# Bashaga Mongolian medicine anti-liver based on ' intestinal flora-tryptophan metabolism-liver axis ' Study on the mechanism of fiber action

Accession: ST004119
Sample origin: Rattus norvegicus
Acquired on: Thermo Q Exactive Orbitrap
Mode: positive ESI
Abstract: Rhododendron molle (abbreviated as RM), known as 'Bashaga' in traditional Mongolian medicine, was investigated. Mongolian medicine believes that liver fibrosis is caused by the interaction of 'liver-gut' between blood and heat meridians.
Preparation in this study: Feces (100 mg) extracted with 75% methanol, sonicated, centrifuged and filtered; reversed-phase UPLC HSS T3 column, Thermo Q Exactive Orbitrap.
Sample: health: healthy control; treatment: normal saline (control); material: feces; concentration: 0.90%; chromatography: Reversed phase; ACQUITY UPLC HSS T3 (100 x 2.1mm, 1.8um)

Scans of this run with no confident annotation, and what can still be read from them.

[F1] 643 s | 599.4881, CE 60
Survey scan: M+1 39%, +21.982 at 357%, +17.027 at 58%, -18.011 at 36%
{67.055, 1000} [C5H7+]
{81.071, 872} [C6H9+]
{95.086, 566} [C7H11+]
{55.055, 557} [C4H7+]
{79.055, 407} [C6H7+]
{93.070, 329} [C7H9+]
{69.071, 316} [C5H9+]
{109.101, 259} [C8H13+]
{91.055, 257} [C7H7+]
{279.232, 238}
{105.070, 139} [C8H9+]
{107.086, 119} [C8H11+]
{59.050, 113} [C3H7O+]
{121.102, 111} [C9H13+]
{135.117, 102} [C10H15+]
{57.071, 94} [C4H9+]
{83.086, 89} [C6H11+]
{97.102, 88} [C7H13+]
{87.045, 80} [C4H7O2+]
{119.086, 78} [C9H11+]
{123.118, 74} [C9H15+]
{163.185, 69}
{85.065, 63} [C5H9O+]
{127.124, 56}
{57.035, 49} [C3H5O+]
{57.074, 39}
Identity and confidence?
Ion formula probably C35H67O7+.

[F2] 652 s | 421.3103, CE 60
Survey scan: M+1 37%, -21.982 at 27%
{165.091, 1000} [C10H13O2+]
{105.070, 511} [C8H9+]
{91.055, 454} [C7H7+]
{67.055, 449} [C5H7+]
{119.086, 377} [C9H11+]
{81.071, 362} [C6H9+]
{79.055, 308} [C6H7+]
{107.086, 302} [C8H11+]
{95.086, 279} [C7H11+]
{93.071, 267} [C7H9+]
{55.055, 213} [C4H7+]
{109.102, 180} [C8H13+]
{95.050, 170} [C6H7O+]
{137.097, 159} [C9H13O+]
{69.071, 108} [C5H9+]
{205.122, 100}
{135.117, 95} [C10H15+]
{117.070, 88} [C9H9+]
{122.073, 88}
{121.102, 75} [C9H13+]
{145.102, 69} [C11H13+]
{147.117, 68} [C11H15+]
{179.106, 68}
{131.086, 64} [C10H11+]
{143.087, 64} [C11H11+]
{133.102, 60} [C10H13+]
{201.165, 55} [C15H21+]
{202.098, 55}
{129.070, 55} [C10H9+]
{55.918, 50}
{217.210, 50}
{159.117, 46} [C12H15+]
{55.943, 37}
Best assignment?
Ion formula probably C29H41O2+.
Chance of each structure for C29H40O2 [M+H]+: CC(C)=CCCC(C)=CC=CC(C)=CC=CC1(C)CCc2c(C)c(O)c(C)c(C)c2O1, p=0.13; other, p=0.87

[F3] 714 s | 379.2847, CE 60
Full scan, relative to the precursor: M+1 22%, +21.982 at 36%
{263.201, 1000}
{193.122, 665} [C12H17O2+]
{57.071, 575} [C4H9+]
{109.066, 472} [C7H9O+]
{151.076, 394} [C9H11O2+]
{55.055, 333} [C4H7+]
{80.063, 332}
{81.071, 278} [C6H9+]
{69.071, 260} [C5H9+]
{79.055, 257} [C6H7+]
{67.055, 248} [C5H7+]
{347.257, 117}
{135.117, 104} [C10H15+]
{95.086, 95} [C7H11+]
{137.060, 88} [C8H9O2+]
{107.086, 85} [C8H11+]
{123.081, 84} [C8H11O+]
{91.055, 74} [C7H7+]
{93.071, 68} [C7H9+]
{85.065, 54} [C5H9O+]
{163.112, 54} [C11H15O+]
{72.879, 54}
{136.051, 47}
{78.966, 45}
Which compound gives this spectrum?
Likely formula C23H38O4 ([M+H]+, ion C23H39O4+).

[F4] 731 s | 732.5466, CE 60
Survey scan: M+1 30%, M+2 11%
{89.061, 1000} [C4H9O2+]
{57.071, 698} [C4H9+]
{520.785, 204}
{428.392, 152}
{133.086, 150} [C6H13O3+]
{349.058, 143}
{59.919, 134}
{247.757, 122}
Which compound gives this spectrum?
Tentatively CCCCCCCCCCCCOCCOCCOCCOCCOCCOCCOCCOCCOCCOCCOCCOCCO or a related isomer (C36H74O13, [M+NH4]+).
Chance of each structure for C36H74O13 [M+NH4]+: CCCCCCCCCCCCOCCOCCOCCOCCOCCOCCOCCOCCOCCOCCOCCOCCO, p=0.42; CCCCCCCCOCCOCCOCCOCCOCCOCCOCCOCCOCCOCCOCCOCCOCCCC, p=0.04; other, p=0.54

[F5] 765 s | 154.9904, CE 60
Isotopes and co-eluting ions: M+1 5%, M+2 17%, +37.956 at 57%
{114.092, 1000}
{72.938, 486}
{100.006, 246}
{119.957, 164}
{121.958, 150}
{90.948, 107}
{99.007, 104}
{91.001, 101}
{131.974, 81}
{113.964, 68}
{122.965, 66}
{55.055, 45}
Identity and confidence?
Reads as inorganic or metal-containing ion.

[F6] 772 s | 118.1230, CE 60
{118.123, 1000} [precursor]
{100.113, 583} [C6H14N+]
{72.082, 528} [C4H10N+]
{74.097, 182} [C4H12N+]
{58.066, 124} [C3H8N+]
{59.074, 40}
{95.050, 35}
{101.116, 20}
{70.066, 16}
{73.029, 14}
Identity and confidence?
[M+H]+ of C6H15NO; best candidate, uncertain: N,N-Diethylethanolamine, CCN(CC)CCO. Class: Organonitrogen compounds.
Chance of each structure for C6H15NO [M+H]+: N,N-Diethylethanolamine, CCN(CC)CCO, p=0.59; other, p=0.41

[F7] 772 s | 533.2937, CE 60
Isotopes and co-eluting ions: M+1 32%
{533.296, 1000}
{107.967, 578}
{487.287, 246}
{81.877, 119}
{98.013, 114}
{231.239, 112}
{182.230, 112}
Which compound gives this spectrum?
Composition C24H46NaO11+; not identified further. Another ion of the same compound would help confirm this.

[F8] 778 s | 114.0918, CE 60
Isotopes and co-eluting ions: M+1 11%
{114.092, 1000} [precursor]
{55.055, 265} [C4H7+]
{79.055, 152} [C6H7+]
{69.071, 129} [C5H9+]
{74.061, 110} [C3H8NO+]
{96.081, 98} [C6H10N+]
{74.097, 49}
{83.086, 33}
{72.082, 21} [C4H10N+]
{97.065, 19} [C6H9O+]
{59.037, 18}
{68.051, 17} [C4H6N+]
{58.066, 17} [C3H8N+]
{70.066, 13} [C4H8N+]
{82.053, 12}
{67.055, 11} [C5H7+]
{55.019, 11} [C3H3O+]
{91.059, 10}
{53.040, 9}
{86.097, 9}
{71.086, 8}
Annotation?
[M+H]+ of C6H11NO; best candidate, uncertain: Caprolactam, OC1=NCCCCC1.
Chance of each structure for C6H11NO [M+H]+: Caprolactam, OC1=NCCCCC1, p=0.69; Cyclohexanone oxime, ON=C1CCCCC1, p=0.07; other, p=0.24
